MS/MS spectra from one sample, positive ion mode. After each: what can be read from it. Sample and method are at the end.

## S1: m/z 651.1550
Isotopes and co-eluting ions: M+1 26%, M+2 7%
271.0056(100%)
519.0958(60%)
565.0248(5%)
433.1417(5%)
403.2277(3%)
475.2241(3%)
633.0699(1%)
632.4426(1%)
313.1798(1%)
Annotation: Composition C29H31O17+; not identified further. This scan alone may not settle the call. Some main peaks are unassigned, so the spectrum may be mixed. It comes off at 4702 s. CE 35.

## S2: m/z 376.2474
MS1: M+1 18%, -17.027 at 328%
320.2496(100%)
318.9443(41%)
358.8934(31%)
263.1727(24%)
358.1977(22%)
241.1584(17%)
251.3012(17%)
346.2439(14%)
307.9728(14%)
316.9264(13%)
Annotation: Composition C22H34NO4+; not identified further. Another ion of the same compound would help confirm this. Some main peaks are unassigned, so the spectrum may be mixed. It comes off at 4716 s. CE 35.

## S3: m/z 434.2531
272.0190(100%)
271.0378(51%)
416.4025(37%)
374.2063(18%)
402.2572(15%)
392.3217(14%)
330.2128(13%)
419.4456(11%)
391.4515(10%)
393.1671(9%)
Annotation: Best ion formula, uncertain: C24H36NO6+. Another ion of the same compound would help confirm this. Some main peaks are unassigned, so the spectrum may be mixed. The spectrum may be mixed. It comes off at 4689 s. CE 35.

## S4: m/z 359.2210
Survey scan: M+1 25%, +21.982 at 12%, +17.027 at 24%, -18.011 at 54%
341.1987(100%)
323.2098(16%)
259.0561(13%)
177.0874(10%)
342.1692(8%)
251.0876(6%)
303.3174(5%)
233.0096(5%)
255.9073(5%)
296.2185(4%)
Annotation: Composition C22H31O4+; not identified further. This scan alone may not settle the call. Some main peaks are unassigned, so the spectrum may be mixed. It comes off at 4712 s. CE 35.

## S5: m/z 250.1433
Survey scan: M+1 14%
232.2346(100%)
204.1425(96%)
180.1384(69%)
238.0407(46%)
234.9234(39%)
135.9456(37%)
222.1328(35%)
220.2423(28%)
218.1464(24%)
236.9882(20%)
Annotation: Best ion formula, uncertain: C14H20NO3+. This scan alone may not settle the call. Some main peaks are unassigned, so the spectrum may be mixed. It comes off at 4704 s. CE 35.

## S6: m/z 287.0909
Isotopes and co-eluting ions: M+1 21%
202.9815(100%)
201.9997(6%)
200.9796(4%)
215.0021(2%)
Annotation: Composition C16H15O5+; not identified further. This scan alone may not settle the call. Some main peaks are unassigned, so the spectrum may be mixed. It comes off at 4713 s. CE 35.

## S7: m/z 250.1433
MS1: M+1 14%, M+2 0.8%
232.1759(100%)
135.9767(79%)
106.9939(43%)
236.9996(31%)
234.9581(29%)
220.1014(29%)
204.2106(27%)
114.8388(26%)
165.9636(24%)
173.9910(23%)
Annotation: Best ion formula, uncertain: C14H20NO3+. This scan alone may not settle the call. Some main peaks are unassigned, so the spectrum may be mixed. It comes off at 4705 s. CE 35.

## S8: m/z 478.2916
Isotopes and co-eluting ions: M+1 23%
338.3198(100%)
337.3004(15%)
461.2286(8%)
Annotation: Best ion formula, uncertain: C23H45NO7P+. This scan alone may not settle the call. It comes off at 4685 s. CE 35.

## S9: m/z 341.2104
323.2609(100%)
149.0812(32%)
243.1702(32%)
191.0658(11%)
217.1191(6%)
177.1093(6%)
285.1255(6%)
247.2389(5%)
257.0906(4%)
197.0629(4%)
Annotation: Composition C22H29O3+; not identified further. This scan alone may not settle the call. Some main peaks are unassigned, so the spectrum may be mixed. The spectrum may be mixed. It comes off at 4711 s. CE 35.

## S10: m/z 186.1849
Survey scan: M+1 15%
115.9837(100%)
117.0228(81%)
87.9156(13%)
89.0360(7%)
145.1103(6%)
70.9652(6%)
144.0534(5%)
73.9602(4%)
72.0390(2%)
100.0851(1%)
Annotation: Composition C11H24NO+; not identified further. This scan alone may not settle the call. Some main peaks are unassigned, so the spectrum may be mixed. It comes off at 4629 s. CE 35.

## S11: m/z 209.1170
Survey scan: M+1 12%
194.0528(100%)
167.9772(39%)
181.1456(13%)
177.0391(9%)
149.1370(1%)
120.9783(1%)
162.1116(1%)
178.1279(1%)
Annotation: Composition C12H17O3+; not identified further. This scan alone may not settle the call. Some main peaks are unassigned, so the spectrum may be mixed. It comes off at 4668 s. CE 35.

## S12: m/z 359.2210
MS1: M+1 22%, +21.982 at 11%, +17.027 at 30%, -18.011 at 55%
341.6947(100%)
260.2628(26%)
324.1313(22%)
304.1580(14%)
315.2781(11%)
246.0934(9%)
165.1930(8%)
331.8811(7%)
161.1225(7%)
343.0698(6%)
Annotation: Best ion formula, uncertain: C22H31O4+. Some main peaks are unassigned, so the spectrum may be mixed. It comes off at 4716 s. CE 35.

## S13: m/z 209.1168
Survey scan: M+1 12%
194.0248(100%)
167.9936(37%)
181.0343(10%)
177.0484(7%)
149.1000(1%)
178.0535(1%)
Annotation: Best ion formula, uncertain: C12H17O3+. Some main peaks are unassigned, so the spectrum may be mixed. It comes off at 4701 s. CE 35.

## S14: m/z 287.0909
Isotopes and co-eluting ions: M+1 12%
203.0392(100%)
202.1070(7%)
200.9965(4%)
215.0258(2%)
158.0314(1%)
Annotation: Composition C16H15O5+; not identified further. This scan alone may not settle the call. Some main peaks are unassigned, so the spectrum may be mixed. It comes off at 4681 s. CE 35.

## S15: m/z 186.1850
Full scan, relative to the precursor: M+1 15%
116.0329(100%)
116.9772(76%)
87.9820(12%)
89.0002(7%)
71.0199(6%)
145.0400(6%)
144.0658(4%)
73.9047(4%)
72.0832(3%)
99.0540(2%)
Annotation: Composition C11H24NO+; not identified further. This scan alone may not settle the call. Some main peaks are unassigned, so the spectrum may be mixed. It comes off at 4633 s. CE 35.

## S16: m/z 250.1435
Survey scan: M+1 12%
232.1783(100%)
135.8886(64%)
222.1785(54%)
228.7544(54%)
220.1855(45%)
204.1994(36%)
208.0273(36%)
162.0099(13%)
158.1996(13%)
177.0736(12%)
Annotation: Best ion formula, uncertain: C14H20NO3+. Another ion of the same compound would help confirm this. Some main peaks are unassigned, so the spectrum may be mixed. It comes off at 4672 s. CE 35.

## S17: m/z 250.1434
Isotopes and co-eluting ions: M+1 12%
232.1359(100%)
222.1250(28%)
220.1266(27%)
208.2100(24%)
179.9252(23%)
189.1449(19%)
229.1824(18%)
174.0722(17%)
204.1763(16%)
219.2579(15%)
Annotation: Best ion formula, uncertain: C14H20NO3+. Some main peaks are unassigned, so the spectrum may be mixed. It comes off at 4671 s. CE 35.

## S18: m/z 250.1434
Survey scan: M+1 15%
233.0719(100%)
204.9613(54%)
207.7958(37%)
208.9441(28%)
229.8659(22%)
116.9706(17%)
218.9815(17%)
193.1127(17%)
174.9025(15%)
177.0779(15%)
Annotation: Best ion formula, uncertain: C14H20NO3+. This scan alone may not settle the call. Some main peaks are unassigned, so the spectrum may be mixed. It comes off at 4715 s. CE 35.

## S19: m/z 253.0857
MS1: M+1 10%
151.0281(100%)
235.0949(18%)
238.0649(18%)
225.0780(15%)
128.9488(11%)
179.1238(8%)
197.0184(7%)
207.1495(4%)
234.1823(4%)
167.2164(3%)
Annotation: Best ion formula, uncertain: C16H13O3+. This scan alone may not settle the call. Some main peaks are unassigned, so the spectrum may be mixed. It comes off at 4661 s. CE 35.

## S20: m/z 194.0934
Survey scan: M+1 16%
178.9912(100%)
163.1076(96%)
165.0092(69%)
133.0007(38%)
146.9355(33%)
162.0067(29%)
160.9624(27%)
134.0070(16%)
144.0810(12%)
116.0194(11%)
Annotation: Unknown. It comes off at 4673 s. CE 35.

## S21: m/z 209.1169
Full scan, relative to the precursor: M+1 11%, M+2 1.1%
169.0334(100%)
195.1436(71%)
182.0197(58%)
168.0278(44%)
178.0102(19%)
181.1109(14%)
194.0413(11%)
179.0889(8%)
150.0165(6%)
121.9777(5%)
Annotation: Composition C12H17O3+; not identified further. This scan alone may not settle the call. Some main peaks are unassigned, so the spectrum may be mixed. It comes off at 4681 s. CE 35.

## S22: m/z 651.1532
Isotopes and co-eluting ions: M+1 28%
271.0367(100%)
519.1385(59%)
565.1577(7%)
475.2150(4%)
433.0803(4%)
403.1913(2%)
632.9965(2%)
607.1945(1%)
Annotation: Composition C29H31O17+; not identified further. This scan alone may not settle the call. It comes off at 4630 s. CE 35.

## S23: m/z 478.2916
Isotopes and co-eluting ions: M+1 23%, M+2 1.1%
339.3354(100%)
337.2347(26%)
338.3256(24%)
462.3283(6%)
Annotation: Best ion formula, uncertain: C23H45NO7P+. This scan alone may not settle the call. It comes off at 4693 s. CE 35.

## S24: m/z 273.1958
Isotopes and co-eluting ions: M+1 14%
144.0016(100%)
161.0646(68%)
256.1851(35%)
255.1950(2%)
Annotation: Composition C17H25N2O+; not identified further. This scan alone may not settle the call. Some main peaks are unassigned, so the spectrum may be mixed. It comes off at 4662 s. CE 35.

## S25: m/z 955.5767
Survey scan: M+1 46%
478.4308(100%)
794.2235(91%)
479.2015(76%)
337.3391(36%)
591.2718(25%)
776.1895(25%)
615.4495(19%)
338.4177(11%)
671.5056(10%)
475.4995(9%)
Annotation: Best ion formula, uncertain: C46H89N2O14P2+. Another ion of the same compound would help confirm this. Estimated probability 0.71. It comes off at 4703 s. CE 35.
Peak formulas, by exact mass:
- 475.4995: C32H63N2+

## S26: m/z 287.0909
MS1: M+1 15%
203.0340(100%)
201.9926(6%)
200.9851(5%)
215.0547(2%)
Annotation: Best ion formula, uncertain: C16H15O5+. Estimated probability 0.89. It comes off at 4648 s. CE 35.
Structure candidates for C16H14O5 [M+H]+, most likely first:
- Oxypeucedanin, CC1(C)OC1COc1c2ccoc2cc2oc(=O)ccc12 0.26
- Pabulenol, C=C(C)C(O)COc1c2ccoc2cc2oc(=O)ccc12 0.04
- something else 0.70
Peak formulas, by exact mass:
- 203.0340: C11H7O4+ (loss of C5H8O)

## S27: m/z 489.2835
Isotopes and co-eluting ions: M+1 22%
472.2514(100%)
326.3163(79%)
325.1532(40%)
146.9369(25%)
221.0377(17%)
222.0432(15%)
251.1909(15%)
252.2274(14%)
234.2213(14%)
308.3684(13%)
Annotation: Best ion formula, uncertain: C28H41O7+. This scan alone may not settle the call. Some main peaks are unassigned, so the spectrum may be mixed. It comes off at 4635 s. CE 35.

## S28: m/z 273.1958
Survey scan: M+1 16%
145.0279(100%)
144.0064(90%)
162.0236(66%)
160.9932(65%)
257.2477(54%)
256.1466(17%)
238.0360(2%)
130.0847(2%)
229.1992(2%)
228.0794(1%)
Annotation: Composition C17H25N2O+; not identified further. This scan alone may not settle the call. Some main peaks are unassigned, so the spectrum may be mixed. It comes off at 4669 s. CE 35.

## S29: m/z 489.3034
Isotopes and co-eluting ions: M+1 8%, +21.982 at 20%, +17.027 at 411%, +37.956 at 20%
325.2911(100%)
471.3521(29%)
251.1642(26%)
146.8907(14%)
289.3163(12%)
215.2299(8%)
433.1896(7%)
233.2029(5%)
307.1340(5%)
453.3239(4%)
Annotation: Ranked ion formulas (unconfirmed): C23H46N4O3PS+ 0.17. It comes off at 4673 s. CE 35.

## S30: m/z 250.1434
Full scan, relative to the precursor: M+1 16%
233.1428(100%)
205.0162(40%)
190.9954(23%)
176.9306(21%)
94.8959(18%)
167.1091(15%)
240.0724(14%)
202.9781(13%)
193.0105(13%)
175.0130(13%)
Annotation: Best ion formula, uncertain: C14H20NO3+. Some main peaks are unassigned, so the spectrum may be mixed. It comes off at 4679 s. CE 35.

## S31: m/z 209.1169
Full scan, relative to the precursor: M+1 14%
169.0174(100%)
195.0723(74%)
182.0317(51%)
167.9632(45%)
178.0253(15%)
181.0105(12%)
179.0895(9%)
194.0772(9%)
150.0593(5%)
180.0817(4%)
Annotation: Composition C12H17O3+; not identified further. This scan alone may not settle the call. Some main peaks are unassigned, so the spectrum may be mixed. It comes off at 4679 s. CE 35.

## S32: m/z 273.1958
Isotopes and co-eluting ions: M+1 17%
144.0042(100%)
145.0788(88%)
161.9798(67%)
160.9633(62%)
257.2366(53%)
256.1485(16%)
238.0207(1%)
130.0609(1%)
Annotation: Composition C17H25N2O+; not identified further. This scan alone may not settle the call. Some main peaks are unassigned, so the spectrum may be mixed. It comes off at 4671 s. CE 35.

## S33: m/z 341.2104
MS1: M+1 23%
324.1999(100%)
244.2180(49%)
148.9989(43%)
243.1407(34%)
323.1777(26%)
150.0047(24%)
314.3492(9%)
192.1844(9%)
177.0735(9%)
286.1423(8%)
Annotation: Composition C22H29O3+; not identified further. This scan alone may not settle the call. Some main peaks are unassigned, so the spectrum may be mixed. It comes off at 4717 s. CE 35.

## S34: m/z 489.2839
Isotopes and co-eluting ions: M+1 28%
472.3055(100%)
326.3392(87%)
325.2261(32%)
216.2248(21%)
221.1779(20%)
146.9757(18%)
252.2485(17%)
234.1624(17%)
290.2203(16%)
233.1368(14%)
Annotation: Best ion formula, uncertain: C28H41O7+. This scan alone may not settle the call. Some main peaks are unassigned, so the spectrum may be mixed. It comes off at 4637 s. CE 35.

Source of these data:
Listed for the study as a whole: Petroselinum crispum, blank sample
Mass spectrometer: LTQ-FT (Thermo Fisher Scientific)
Sample: organism: Petroselinum crispum; tissue: shoot; cultivar: Paramount
Study: LC-MS analysis of parsley
